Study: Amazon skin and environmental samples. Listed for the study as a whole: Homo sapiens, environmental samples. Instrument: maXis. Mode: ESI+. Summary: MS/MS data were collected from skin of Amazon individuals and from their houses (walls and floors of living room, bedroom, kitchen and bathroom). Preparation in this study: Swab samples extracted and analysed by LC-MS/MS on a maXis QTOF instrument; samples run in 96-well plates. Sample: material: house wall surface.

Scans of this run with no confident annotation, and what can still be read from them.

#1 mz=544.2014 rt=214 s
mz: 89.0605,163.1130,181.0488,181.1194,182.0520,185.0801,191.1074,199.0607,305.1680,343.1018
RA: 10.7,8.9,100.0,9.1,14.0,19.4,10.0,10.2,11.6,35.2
ann: C4H9O2+,-,C9H9O4+,-,-,C9H13O4+,C12H15O2+,C9H11O5+,-,C15H19O9+
Identity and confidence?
Tentative composition C24H34NO13+. Confidence 0.63.
Structure candidates for C24H30O13 [M+NH4]+, most likely first: COc1cc(C(=O)OCC2OC(Oc3cc(OC)c(OC)c(OC)c3)C(O)C(O)C2O)cc(OC)c1O 10% | not listed 90%

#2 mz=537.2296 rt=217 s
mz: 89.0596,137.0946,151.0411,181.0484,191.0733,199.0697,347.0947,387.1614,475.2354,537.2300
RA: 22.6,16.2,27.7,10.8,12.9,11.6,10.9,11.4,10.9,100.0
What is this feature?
Tentative composition C25H38NaO11+. Another ion of the same compound would help confirm this.

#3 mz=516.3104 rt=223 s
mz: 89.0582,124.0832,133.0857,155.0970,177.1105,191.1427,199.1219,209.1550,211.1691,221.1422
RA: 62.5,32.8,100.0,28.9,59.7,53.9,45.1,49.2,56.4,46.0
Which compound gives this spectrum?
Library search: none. Formula: undetermined.
